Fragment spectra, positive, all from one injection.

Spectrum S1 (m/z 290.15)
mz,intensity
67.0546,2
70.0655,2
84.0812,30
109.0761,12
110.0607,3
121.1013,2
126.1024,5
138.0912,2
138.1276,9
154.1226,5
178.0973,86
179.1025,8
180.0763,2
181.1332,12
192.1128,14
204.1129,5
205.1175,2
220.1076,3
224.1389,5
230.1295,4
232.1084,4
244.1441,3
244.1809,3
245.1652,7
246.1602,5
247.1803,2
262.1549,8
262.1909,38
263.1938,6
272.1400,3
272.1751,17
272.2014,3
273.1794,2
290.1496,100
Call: Low-mass fragments fit 154.1226 C9H16NO+, 138.1276 C9H16N+, 109.0761 C6H9N2+, 84.0812 C5H10N+. Retention 3.1 min.

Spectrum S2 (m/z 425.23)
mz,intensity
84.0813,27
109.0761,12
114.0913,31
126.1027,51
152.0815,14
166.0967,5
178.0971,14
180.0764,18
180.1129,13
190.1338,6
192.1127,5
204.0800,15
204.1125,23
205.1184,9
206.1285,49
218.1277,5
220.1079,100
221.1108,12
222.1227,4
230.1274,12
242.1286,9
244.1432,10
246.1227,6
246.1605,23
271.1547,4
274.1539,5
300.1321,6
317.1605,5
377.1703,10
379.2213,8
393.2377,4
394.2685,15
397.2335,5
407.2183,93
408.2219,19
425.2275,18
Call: Low-mass fragments fit 152.0815 C7H10N3O+, 114.0913 C6H12NO+, 109.0761 C6H9N2+, 84.0813 C5H10N+. Retention 3.1 min.

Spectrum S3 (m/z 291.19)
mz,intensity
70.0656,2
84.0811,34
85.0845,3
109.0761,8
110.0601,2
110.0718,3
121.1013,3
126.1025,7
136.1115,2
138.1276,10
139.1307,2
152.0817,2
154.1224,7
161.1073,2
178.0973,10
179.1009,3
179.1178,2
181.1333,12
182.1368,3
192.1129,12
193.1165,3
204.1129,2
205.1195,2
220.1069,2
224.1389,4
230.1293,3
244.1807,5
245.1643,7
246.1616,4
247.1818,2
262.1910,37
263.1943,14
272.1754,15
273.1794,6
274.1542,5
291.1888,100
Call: Tentative composition C16H24N3O2+. What was isolated is the M+1 isotope of that ion. Retention 3.1 min.

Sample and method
Organism: Euphorbiaceae
Mass spectrometer: Q-Exactive Plus
Preparation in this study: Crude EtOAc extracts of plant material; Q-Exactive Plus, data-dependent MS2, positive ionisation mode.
Extract: ethyl acetate
Material: plant crude extract
Setting: New Caledonia
Method: Q-Exactive Plus, ddMS2, positive mode
Dataset: New Caledonian Euphorbiaceae part1
Keywords: euphorbiaceae, new-caledonia
